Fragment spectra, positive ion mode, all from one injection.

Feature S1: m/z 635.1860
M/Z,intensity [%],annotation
86.0957,18,C5H12N+
156.0757,64,C6H10N3O2+
201.1306,18,C11H21OS+
213.0912,23,
218.0244,19,
243.1401,14,
258.1477,16,
259.0925,15,
270.1002,19,
286.1004,16,
311.0816,87,C12H15N4O4S+
312.0791,18,
318.0650,17,
353.0916,87,
437.1049,14,
473.1336,100,
474.1380,37,
635.1849,26,C24H35N4O14S+ (precursor)
[M+H]+ of C24H34N4O14S; a weak lead is COc1cc(NS(=O)(=O)c2ccc(NC3OC(CO)C(OC4OC(CO)C(O)C(O)C4O)C(O)C3O)cc2)nc(OC)n1 or something close to it. This scan alone may not settle the call. (p = 0.69). Eluted at 201 s.
Candidates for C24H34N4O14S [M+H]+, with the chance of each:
- COc1cc(NS(=O)(=O)c2ccc(NC3OC(CO)C(OC4OC(CO)C(O)C(O)C4O)C(O)C3O)cc2)nc(OC)n1, p=0.69
- not listed, p=0.31

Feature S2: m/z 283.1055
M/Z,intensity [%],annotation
94.0420,8,
110.0344,14,C4H4N3O+
110.0544,15,
111.9561,7,
113.9610,10,
114.0926,7,C6H12NO+
119.0372,9,
120.0827,6,C8H10N+
150.0784,100,
151.0612,88,C6H7N4O+
152.0669,10,
167.0325,10,
182.0350,7,
200.0453,7,C10H6N3O2+
219.0174,7,
226.1916,7,
236.9905,8,
241.1953,7,
C11H15N4O5+; most likely C11H14N4O5 as [M+H]+. No structure assigned. This scan alone may not settle the call. (p = 0.82). Eluted at 36 s.

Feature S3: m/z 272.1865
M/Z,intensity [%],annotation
94.0727,9,
109.0988,18,
111.0793,16,C7H11O+
123.0788,12,
123.1177,15,C9H15+
125.0981,9,C8H13O+
137.0957,27,C9H13O+
139.0751,25,C8H11O2+
141.1317,9,
149.1339,28,C11H17+
151.1475,13,C11H19+
153.0916,11,C9H13O2+
167.1396,11,
173.1280,10,
191.1441,13,C13H19O+
193.1590,12,C13H21O+
195.1374,100,C12H19O2+
196.1407,11,
C14H26NO4+; most likely C14H22O4 as [M+NH4]+. No structure assigned. This scan alone may not settle the call. (p = 0.91). Eluted at 316 s.

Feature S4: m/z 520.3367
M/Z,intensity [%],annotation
51.0266,7,
104.1091,7,
120.9886,7,
125.0031,10,
171.9446,7,
184.0728,100,C5H15NO4P+
184.1002,11,
185.0736,10,
192.9710,7,
258.1546,9,
297.9725,7,
322.9262,17,
325.1304,7,
359.9261,7,
366.1527,7,
380.9009,7,
381.9142,6,
520.3360,12,C26H51NO7P+ (precursor)
A weak lead: LPC 18:2, C26H50NO7P, [M+H]+. This scan alone may not settle the call. (p = 0.61). Eluted at 385 s.

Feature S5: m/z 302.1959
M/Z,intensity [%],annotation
85.0714,10,
101.0229,9,C4H5O3+
102.0936,11,
123.1274,8,
134.8299,9,
135.0008,9,
145.0497,47,C6H9O4+
146.0537,10,
152.9011,10,
164.9860,12,
166.0679,9,
167.0247,8,
188.0884,10,
202.1084,100,C9H16NO4+
203.1092,13,
212.8946,8,
238.9283,8,
302.1957,22,C15H28NO5+ (precursor)
C15H28NO5+; most likely C15H27NO5 as [M+H]+. No structure assigned. This scan alone may not settle the call. (p = 0.71). Eluted at 40 s.
Candidates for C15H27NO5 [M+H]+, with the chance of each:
- CC1(C)CC(O)CC(C)(C)N1CCOC(=O)CCC(=O)O, p=0.25
- CC1(C)CC(O)CC(C)(C)N1CCOC(=O)CCOC=O, p=0.09
- not listed, p=0.66

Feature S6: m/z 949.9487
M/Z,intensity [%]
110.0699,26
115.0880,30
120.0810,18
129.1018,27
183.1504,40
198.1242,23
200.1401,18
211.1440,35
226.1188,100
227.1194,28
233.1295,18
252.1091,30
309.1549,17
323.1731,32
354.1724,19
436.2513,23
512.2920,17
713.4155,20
Small ions: 115.0880 C5H11N2O+. No formula scored well. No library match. Eluted at 294 s.

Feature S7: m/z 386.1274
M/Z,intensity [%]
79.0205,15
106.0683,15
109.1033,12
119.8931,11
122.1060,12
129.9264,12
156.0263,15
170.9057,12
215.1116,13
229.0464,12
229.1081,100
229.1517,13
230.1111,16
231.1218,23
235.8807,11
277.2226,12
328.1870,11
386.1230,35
The ion is C18H20N5O3S+. This scan alone may not settle the call. Eluted at 341 s.

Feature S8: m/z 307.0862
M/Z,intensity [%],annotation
92.0501,10,C6H6N+
93.0341,17,C6H5O+
95.0591,17,C5H7N2+
96.0685,17,
108.0452,14,C6H6NO+
120.0445,50,C7H6NO+
123.0788,59,
124.0874,100,C6H10N3+
125.0707,12,C6H9N2O+
125.0905,10,
136.0384,19,
148.0508,20,C7H6N3O+
184.0068,46,C7H6NO3S+
186.0339,36,C6H8N3O2S+
204.0451,43,C6H10N3O3S+
213.1145,31,C12H13N4+
241.1081,61,C13H13N4O+
307.0861,62,C13H15N4O3S+ (precursor)
Likely Cc1cc(C)nc(NS(=O)(=O)c2ccc(NC=O)cc2)n1 (C13H14N4O3S, [M+H]+). Class: Benzene and substituted derivatives. (p = 0.71). Eluted at 175 s.
Candidates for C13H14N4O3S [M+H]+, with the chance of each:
- Cc1cc(C)nc(NS(=O)(=O)c2ccc(NC=O)cc2)n1, p=0.71
- not listed, p=0.29

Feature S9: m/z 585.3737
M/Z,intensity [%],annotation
102.0909,60,C5H12NO+
123.1147,13,
128.1060,6,C7H14NO+
145.0486,8,C6H9O4+
152.0493,6,C11H6N+
162.0779,11,C6H12NO4+
184.1716,9,C11H22NO+
202.1070,43,C9H16NO4+
203.1102,13,
205.1154,7,
225.1969,10,C13H25N2O+
284.1861,23,C15H26NO4+
302.1942,17,C15H28NO5+
402.2132,11,C19H32NO8+
410.9393,7,
467.3502,12,C26H47N2O5+
485.3521,8,C27H49O7+
585.3738,100,C30H53N2O9+ (precursor)
Tentative composition C30H53N2O9+. This scan alone may not settle the call. (p = 0.73). Eluted at 169 s.

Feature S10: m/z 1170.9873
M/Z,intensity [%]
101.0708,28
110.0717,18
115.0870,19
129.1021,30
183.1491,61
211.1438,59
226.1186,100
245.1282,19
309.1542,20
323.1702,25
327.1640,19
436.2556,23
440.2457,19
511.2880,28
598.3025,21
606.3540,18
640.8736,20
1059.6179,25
Small ions: 115.0870 C5H11N2O+, 101.0708 C4H9N2O+. No formula scored well. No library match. Eluted at 297 s.

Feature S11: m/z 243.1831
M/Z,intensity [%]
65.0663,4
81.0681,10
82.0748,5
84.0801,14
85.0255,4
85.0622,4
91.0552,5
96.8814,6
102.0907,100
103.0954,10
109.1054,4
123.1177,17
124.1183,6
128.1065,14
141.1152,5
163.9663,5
Small ions: 123.1177 C9H15+, 91.0552 C7H7+, 84.0801 C5H10N+. Tentative formulas, best first: C11H23N4O2+ (score 0.11, explains 52%). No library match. Eluted at 135 s.

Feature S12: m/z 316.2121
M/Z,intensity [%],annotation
81.0715,9,C6H9+
84.0837,25,
93.0728,6,
95.0878,16,
101.0218,5,
102.0912,100,C5H12NO+
103.0936,6,
105.0817,5,
110.1105,5,
115.0381,21,C5H7O3+
117.0415,5,
123.1159,35,C9H15+
128.1051,13,
149.0638,5,
149.1294,5,
199.0092,5,
253.0942,6,
316.2120,28,C16H30NO5+ (precursor)
C16H30NO5+; most likely C16H29NO5 as [M+H]+. No structure assigned. This scan alone may not settle the call. (p = 0.85). Eluted at 152 s.
Candidates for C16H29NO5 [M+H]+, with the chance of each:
- COC(=O)CCC(=O)OCCN1C(C)(C)CC(O)CC1(C)C, p=0.09
- CC1(C)CC(OC(=O)CCCC(=O)O)CC(C)(C)N1CCO (in silico), p=0.03
- not listed, p=0.88

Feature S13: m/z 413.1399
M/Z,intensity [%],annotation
109.0534,5,
120.0654,9,C4H10NO3+
136.0141,5,
136.0624,100,C5H6N5+ protonated adenine
137.0643,11,
138.0665,5,
162.0415,56,
180.1060,5,
228.9830,4,
263.1021,4,
273.9422,4,
281.0984,41,
282.1135,4,
312.9652,4,
317.0543,4,C13H9N4O6+
336.6710,4,
350.9791,4,
386.8154,4,
Likely N6-Threonylcarbamoyladenosine, CC(O)C(NC(=O)Nc1ncnc2c1ncn2C1OC(CO)C(O)C1O)C(=O)O (C15H20N6O8, [M+H]+). Class: Purine nucleosides. (p = 0.72). Eluted at 154 s.
Candidates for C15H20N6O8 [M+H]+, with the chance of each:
- N6-Threonylcarbamoyladenosine, CC(O)C(NC(=O)Nc1ncnc2c1ncn2C1OC(CO)C(O)C1O)C(=O)O, p=0.72
- not listed, p=0.28

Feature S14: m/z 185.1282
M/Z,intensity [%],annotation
70.0655,9,C4H8N+
97.0771,12,C5H9N2+
97.9683,42,
98.0597,100,C5H8NO+
98.9605,17,
99.0630,8,
100.0750,11,C5H10NO+
100.0889,12,
107.0512,10,
111.9728,9,
113.9617,9,
115.9815,10,
116.9736,9,
126.0911,91,C7H12NO+
127.0959,27,
129.9038,10,
133.9795,13,
156.9812,10,
Tentatively N-[3-(2-oxopyrrolidin-1-yl)propyl]acetamide, CC(=O)NCCCN1CCCC1=O (C9H16N2O2, [M+H]+). (p = 0.69). Eluted at 56 s.
Candidates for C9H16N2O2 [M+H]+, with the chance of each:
- N-[3-(2-oxopyrrolidin-1-yl)propyl]acetamide, CC(=O)NCCCN1CCCC1=O, p=0.69
- not listed, p=0.31

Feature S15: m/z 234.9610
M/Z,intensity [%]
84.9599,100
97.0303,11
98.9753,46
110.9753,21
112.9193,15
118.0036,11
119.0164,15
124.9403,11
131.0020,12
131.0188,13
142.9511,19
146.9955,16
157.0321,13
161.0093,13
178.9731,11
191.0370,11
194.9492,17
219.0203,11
Likely inorganic or metal-containing ion. This scan alone may not settle the call. (p = 0.78). Eluted at 16 s.

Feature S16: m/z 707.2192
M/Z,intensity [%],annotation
126.0575,6,
134.0624,7,
138.0539,7,
163.0639,6,
164.0631,6,
186.0735,7,
204.0867,17,
205.0928,6,
291.0538,6,C7H15O12+
312.0486,6,
318.9656,7,
365.1066,100,
365.1741,6,C23H25O4+
366.1108,20,
399.0547,7,C16H15O12+
436.8889,6,
506.9080,7,
531.9781,8,
Tentative composition C33H39O17+. (p = 0.52). Eluted at 50 s.

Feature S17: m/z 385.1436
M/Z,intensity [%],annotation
98.9863,9,
102.0937,10,
123.0414,9,
123.0855,8,
124.0887,14,
195.0973,9,
198.1022,100,
199.1109,12,
200.1166,10,
204.0433,12,
214.0974,55,C12H12N3O+
215.1030,18,
224.2019,9,
255.1161,9,
276.9483,8,
319.1645,11,C18H19N6+
331.8961,8,
385.1440,10,C18H21N6O2S+ (precursor)
C18H21N6O2S+; most likely C18H20N6O2S as [M+H]+. No structure assigned. This scan alone may not settle the call. (p = 0.73). Eluted at 277 s.
Candidates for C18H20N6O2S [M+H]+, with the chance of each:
- Cc1cc(C)nc(Nc2ccc(S(=O)(=O)Nc3nc(C)cc(C)n3)cc2)n1 (in silico), p=0.14
- not listed, p=0.86

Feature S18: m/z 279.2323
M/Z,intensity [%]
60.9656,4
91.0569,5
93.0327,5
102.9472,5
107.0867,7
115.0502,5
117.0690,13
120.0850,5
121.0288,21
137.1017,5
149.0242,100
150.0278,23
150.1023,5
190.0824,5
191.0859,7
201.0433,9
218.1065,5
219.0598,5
Tentative composition C18H31O2+. This scan alone may not settle the call. Some main peaks are unassigned, so the spectrum may be mixed. Eluted at 441 s.

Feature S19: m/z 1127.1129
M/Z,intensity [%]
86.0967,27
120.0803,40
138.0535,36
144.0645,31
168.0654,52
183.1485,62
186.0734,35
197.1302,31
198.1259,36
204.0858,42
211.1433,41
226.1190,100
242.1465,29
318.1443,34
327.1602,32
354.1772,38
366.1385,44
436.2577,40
Small ions: 86.0967 C5H12N+. Possible markers: 86.0967 (leucine or isoleucine immonium). No formula scored well. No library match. Eluted at 296 s.

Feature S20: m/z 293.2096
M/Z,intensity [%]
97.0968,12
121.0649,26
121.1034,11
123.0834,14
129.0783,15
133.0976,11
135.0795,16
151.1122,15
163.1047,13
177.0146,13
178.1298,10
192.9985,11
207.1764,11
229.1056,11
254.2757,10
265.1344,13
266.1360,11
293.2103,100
The ion is C18H29O3+. This scan alone may not settle the call. Eluted at 382 s.

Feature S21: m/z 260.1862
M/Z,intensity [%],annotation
78.9694,10,
85.0289,100,C4H5O2+
100.9920,8,
111.0430,10,C6H7O2+
130.0580,10,
131.0779,8,
140.9878,9,
142.9323,9,
144.1029,12,C7H14NO2+
145.1032,10,C11H13+
153.0316,10,
167.0186,8,
168.0412,9,
170.0519,10,
171.0982,8,
189.9068,9,
240.0986,10,
260.1839,15,C13H26NO4+ (precursor)
Tentative composition C13H26NO4+. (p = 0.54). Eluted at 199 s.

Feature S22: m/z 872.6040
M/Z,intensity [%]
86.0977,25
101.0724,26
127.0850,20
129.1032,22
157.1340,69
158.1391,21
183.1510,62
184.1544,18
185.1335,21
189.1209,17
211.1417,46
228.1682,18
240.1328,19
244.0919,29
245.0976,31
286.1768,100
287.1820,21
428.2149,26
Small ions: 101.0724 C4H9N2O+, 86.0977 C5H12N+. Possible markers: 86.0977 (leucine or isoleucine immonium). No formula scored well. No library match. Eluted at 229 s.

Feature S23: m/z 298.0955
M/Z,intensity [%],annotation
100.9979,7,C2HN2O3+
104.0248,9,
109.0743,7,
119.0365,10,C5H3N4+
120.0347,5,
135.9378,7,
136.0617,100,C5H6N5+
136.1018,9,
137.0648,11,
145.0336,7,C6H9O2S+
153.9402,6,
170.9759,6,
177.0091,5,
185.9906,7,
212.9438,5,
220.8864,5,
233.9157,7,
236.9016,5,
Tentative composition C11H16N5O3S+. (p = 0.66). Eluted at 79 s.
Candidates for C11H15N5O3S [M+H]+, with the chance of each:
- 5'-methylthioadenosine, CSCC1OC(n2cnc3c(N)ncnc32)C(O)C1O, p=0.11
- not listed, p=0.89

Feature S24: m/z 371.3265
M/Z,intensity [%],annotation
59.9746,7,
93.0710,9,C7H9+
116.0694,7,C5H10NO2+
127.0760,7,C7H11O2+
137.0619,8,
152.0544,7,
165.1112,7,
178.9930,7,
193.1889,6,
211.1724,6,
211.2091,15,
268.0558,6,
268.2632,100,C17H34NO+
269.0819,6,
269.2681,30,
283.0886,7,
292.1876,6,
352.1799,6,
Tentative composition C21H43N2O3+. This scan alone may not settle the call. (p = 0.76). Eluted at 358 s.

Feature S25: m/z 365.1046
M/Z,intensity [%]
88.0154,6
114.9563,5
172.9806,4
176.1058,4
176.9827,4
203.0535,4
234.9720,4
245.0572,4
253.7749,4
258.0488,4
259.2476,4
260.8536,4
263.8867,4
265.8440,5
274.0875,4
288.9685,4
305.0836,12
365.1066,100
Tentative composition C12H22NaO11+. This scan alone may not settle the call. Eluted at 50 s.

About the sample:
Source: Homo sapiens
MS platform: maXis
Material: breast milk
Method: RPLC positive mode, maXis impact HD
Data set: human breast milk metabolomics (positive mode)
